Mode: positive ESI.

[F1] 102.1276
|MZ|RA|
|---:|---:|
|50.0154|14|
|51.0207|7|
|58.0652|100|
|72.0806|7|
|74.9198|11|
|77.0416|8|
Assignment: Ion C6H16N+, likely [M+H]+ of C6H15N; structure open. Class: Organonitrogen compounds. Estimated probability 0.90. RT 3.9 min.
Peak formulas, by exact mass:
58.0652: C3H8N+ (loss of C3H8)
72.0806: C4H10N+ (loss of C2H6)
Possible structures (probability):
Triethylamine, CCN(CC)CC as [M+H]+, p=0.40
trimethyl(propyl)azanium, CCC[N+](C)(C)C as [M]+, p=0.22
N,N-dimethylbutylamine, CCCCN(C)C as [M+H]+, p=0.05
diethyl(dimethyl)azanium, CC[N+](C)(C)CC as [M]+, p=0.04
none of these, p=0.29

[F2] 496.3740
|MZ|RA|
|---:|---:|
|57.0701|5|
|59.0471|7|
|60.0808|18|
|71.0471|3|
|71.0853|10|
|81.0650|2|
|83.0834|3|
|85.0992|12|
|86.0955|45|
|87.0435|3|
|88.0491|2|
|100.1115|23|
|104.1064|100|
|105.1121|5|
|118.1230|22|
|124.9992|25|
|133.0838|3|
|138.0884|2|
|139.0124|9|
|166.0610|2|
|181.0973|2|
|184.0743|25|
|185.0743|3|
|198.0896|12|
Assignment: Tentatively the lipid LPC O-17:0 (C25H54NO6P, [M+H]+). A better scan would help confirm this. Estimated probability 0.62. RT 4.2 min.
Peak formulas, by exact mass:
57.0701: C4H9+
60.0808: C3H10N+
71.0853: C5H11+
86.0955: C5H12N+
100.1115: C6H14N+
104.1064: C5H14NO+
118.1230: C6H16NO+
124.9992: C2H6O4P+

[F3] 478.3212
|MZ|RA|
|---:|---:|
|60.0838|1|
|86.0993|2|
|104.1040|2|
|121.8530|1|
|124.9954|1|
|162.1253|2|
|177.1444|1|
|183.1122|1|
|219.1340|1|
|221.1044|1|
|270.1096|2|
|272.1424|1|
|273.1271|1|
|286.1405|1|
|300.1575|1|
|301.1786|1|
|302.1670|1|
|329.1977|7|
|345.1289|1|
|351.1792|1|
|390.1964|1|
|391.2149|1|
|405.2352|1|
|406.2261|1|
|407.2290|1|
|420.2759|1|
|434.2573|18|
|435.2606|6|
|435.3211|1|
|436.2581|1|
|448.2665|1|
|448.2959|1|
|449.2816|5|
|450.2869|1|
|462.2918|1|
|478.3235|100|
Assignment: Ion C33H40N3+, likely [M+H]+ of C33H39N3; structure open. Estimated probability 0.79. RT 4.0 min.
Peak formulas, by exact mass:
272.1424: C20H18N+
329.1977: C23H25N2+
391.2149: C28H27N2+ (loss of C5H13N)
405.2352: C29H29N2+ (loss of C4H11N)
406.2261: C28H28N3+ (loss of C5H12)
434.2573: C30H32N3+ (loss of C3H8)
462.2918: C32H36N3+ (loss of CH4)
478.3235: C33H40N3+ (precursor)
Possible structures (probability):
CCN=C1C=CC(=C(c2ccc(N(CC)CC)cc2)c2ccc(N(CC)CC)cc2)c2ccccc21 as [M+H]+, p=0.38
cascade blue, CCNc1cc(C(=C2C=CC(=[N+](CC)CC)C=C2)c2ccc(N(CC)CC)cc2)cc2ccccc12 as [M]+, p=0.14
none of these, p=0.48

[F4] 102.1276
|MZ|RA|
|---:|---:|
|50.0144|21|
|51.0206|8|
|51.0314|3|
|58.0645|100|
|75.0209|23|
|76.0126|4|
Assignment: [M+H]+ of C6H15N, probably Triethylamine, CCN(CC)CC. Class: Organonitrogen compounds. Estimated probability 0.74. RT 4.1 min.
Peak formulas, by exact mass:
58.0645: C3H8N+ (loss of C3H8)
Possible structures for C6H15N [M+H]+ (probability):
Triethylamine, CCN(CC)CC, p=0.74
none of these, p=0.26

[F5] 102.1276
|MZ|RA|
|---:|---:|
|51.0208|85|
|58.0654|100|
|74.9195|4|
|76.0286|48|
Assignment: Ion C6H16N+, likely [M+H]+ of C6H15N; structure open. Some main peaks are unassigned, so the spectrum may be mixed. RT 3.8 min.

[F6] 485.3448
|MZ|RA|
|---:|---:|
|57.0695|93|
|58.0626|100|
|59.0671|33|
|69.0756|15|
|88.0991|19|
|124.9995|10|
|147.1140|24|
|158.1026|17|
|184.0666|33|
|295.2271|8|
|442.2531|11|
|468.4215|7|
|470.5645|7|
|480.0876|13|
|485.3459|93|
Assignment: Ion formula probably C27H49O7+. Another ion of the same compound would help confirm this. Some main peaks are unassigned, so the spectrum may be mixed. RT 3.5 min.

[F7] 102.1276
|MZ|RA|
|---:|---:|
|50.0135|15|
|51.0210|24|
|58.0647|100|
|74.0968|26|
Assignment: [M+H]+ of C6H15N, probably Triethylamine, CCN(CC)CC. Class: Organonitrogen compounds. Estimated probability 0.76. RT 4.1 min.
Peak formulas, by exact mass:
58.0647: C3H8N+ (loss of C3H8)
74.0968: C4H12N+ (loss of C2H4)
Possible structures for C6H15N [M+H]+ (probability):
Triethylamine, CCN(CC)CC, p=0.76
none of these, p=0.24

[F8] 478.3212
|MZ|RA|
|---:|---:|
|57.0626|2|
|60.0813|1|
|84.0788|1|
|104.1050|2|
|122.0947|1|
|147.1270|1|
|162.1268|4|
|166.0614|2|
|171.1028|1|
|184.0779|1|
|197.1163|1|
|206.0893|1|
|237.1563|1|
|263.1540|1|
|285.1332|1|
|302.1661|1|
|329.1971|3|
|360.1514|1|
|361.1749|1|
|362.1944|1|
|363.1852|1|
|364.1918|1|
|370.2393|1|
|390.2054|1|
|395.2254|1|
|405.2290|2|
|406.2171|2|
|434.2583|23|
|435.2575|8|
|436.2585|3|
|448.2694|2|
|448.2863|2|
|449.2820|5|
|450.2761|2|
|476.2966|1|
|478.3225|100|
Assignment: Ion formula probably C33H40N3+. Estimated probability 0.89. RT 4.0 min.
Peak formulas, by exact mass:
162.1268: C11H16N+
263.1540: C18H19N2+
363.1852: C26H23N2+
405.2290: C29H29N2+ (loss of C4H11N)
434.2583: C30H32N3+ (loss of C3H8)
478.3225: C33H40N3+ (precursor)
Possible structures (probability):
CCN=C1C=CC(=C(c2ccc(N(CC)CC)cc2)c2ccc(N(CC)CC)cc2)c2ccccc21 as [M+H]+, p=0.38
cascade blue, CCNc1cc(C(=C2C=CC(=[N+](CC)CC)C=C2)c2ccc(N(CC)CC)cc2)cc2ccccc12 as [M]+, p=0.15
none of these, p=0.47

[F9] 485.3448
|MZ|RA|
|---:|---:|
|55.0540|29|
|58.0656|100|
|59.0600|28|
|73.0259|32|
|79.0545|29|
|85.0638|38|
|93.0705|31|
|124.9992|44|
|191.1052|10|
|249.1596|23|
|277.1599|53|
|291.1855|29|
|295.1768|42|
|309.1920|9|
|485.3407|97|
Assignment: By mass alone: 93.0705 C7H9+, 79.0545 C6H7+, 59.0600 C2H7N2+, 58.0656 C3H8N+, 55.0540 C4H7+. RT 3.5 min.

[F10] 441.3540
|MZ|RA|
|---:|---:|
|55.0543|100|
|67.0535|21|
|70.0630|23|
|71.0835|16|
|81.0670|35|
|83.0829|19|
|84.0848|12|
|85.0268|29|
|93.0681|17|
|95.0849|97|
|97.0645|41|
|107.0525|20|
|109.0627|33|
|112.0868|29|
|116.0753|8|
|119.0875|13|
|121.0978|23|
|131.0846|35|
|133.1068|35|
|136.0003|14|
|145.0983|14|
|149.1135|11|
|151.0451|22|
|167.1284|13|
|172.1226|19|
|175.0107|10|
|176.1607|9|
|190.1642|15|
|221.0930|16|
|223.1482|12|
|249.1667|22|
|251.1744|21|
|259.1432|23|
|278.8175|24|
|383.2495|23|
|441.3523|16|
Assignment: By mass alone: 55.0543 C4H7+. RT 4.1 min.

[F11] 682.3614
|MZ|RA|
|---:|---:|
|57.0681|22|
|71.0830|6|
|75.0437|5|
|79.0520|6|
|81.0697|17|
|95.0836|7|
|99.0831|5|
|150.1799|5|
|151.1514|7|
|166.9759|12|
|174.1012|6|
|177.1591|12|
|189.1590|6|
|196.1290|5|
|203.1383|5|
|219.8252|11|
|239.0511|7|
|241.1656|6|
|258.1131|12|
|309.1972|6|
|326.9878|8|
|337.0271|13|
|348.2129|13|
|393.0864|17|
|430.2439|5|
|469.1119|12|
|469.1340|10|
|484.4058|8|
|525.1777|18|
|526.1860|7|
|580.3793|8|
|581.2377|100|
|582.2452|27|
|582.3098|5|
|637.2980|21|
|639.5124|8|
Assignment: By mass alone: 81.0697 C6H9+, 75.0437 C3H7O2+. RT 4.2 min.

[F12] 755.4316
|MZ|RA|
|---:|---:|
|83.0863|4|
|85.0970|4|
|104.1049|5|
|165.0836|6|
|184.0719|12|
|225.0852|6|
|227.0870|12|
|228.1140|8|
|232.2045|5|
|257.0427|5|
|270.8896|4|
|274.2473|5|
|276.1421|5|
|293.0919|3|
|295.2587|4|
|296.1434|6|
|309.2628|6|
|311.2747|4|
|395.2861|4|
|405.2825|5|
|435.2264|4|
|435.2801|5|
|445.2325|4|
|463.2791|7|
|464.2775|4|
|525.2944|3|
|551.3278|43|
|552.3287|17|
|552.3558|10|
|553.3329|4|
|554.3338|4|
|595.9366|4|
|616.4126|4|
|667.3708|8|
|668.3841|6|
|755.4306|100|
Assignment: Neutral losses: C8H13NO5 to 552.3558. By mass alone: 83.0863 C6H11+. RT 3.9 min.

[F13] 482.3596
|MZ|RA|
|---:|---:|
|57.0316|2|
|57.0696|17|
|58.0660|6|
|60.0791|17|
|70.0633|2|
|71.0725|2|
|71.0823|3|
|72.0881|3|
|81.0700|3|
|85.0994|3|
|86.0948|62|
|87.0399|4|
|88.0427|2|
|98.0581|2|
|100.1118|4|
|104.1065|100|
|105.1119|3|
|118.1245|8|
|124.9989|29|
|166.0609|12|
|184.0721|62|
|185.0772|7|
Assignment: Probably LPC O-16:0, C24H52NO6P, as [M+H]+. Estimated probability 0.88. RT 3.6 min.
Peak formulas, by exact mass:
57.0696: C4H9+
58.0660: C3H8N+
86.0948: C5H12N+
100.1118: C6H14N+
104.1065: C5H14NO+
124.9989: C2H6O4P+
184.0721: C5H15NO4P+

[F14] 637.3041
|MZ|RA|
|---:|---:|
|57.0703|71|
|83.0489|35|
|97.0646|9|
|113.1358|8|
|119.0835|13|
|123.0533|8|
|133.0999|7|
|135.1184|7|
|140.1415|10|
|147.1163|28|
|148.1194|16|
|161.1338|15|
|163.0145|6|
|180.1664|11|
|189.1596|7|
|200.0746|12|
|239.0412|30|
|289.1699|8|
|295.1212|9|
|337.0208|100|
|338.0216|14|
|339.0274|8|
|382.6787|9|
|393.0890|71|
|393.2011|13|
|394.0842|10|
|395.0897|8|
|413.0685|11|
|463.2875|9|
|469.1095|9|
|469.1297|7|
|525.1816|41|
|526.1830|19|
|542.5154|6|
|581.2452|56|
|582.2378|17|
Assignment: Ion formula probably C33H51O8P2+. Estimated probability 0.80. RT 4.2 min.
Peak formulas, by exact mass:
57.0703: C4H9+
83.0489: C5H7O+
97.0646: C6H9O+
133.0999: C10H13+
147.1163: C11H15+
163.0145: C5H8O4P+
295.1212: C12H25O4P2+
393.0890: C15H23O8P2+
525.1816: C25H35O8P2+
581.2452: C29H43O8P2+ (loss of C4H8)

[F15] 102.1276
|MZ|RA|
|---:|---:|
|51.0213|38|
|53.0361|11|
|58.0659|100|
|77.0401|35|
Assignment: Ion C6H16N+, likely [M+H]+ of C6H15N; structure open. Class: Organonitrogen compounds. A better scan would help confirm this. Estimated probability 0.89. RT 3.9 min.
Peak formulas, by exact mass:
58.0659: C3H8N+ (loss of C3H8)
Possible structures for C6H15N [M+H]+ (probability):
Triethylamine, CCN(CC)CC, p=0.34
1,3-Dimethylbutylamine, CC(C)CC(C)N, p=0.09
4-methylpentan-1-amine, CC(C)CCCN, p=0.07
N,N-dimethylbutylamine, CCCCN(C)C, p=0.06
hexylamine, CCCCCCN, p=0.05
none of these, p=0.39

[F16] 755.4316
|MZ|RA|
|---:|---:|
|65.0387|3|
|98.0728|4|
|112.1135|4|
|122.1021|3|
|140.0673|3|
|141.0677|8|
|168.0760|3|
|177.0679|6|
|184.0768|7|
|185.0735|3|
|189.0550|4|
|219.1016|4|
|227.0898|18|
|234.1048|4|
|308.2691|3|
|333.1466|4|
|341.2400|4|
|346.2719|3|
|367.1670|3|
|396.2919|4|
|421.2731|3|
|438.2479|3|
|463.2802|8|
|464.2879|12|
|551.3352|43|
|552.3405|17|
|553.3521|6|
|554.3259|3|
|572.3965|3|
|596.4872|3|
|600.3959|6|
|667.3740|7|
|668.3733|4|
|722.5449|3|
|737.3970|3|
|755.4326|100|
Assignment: By mass alone: 65.0387 C5H5+. RT 3.7 min.

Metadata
Organism listed for the study: Marine sponges, algae and tunicates
Study design: The study prioritised one sponge extract containing a new alkaloid family.
Preparation in this study: Ethanol extracts partitioned with n-BuOH, analysed by UPLC-QTOF-MS/MS (Agilent 6545); pure compounds run as authentic standards.
Sample metadata: extract: n-BuOH partition of EtOH extract; material: marine sponge n-BuOH extract; method: UPLC-QTOF MS/MS, Agilent 6545
Dataset: Marine Specimens Lab
MassIVE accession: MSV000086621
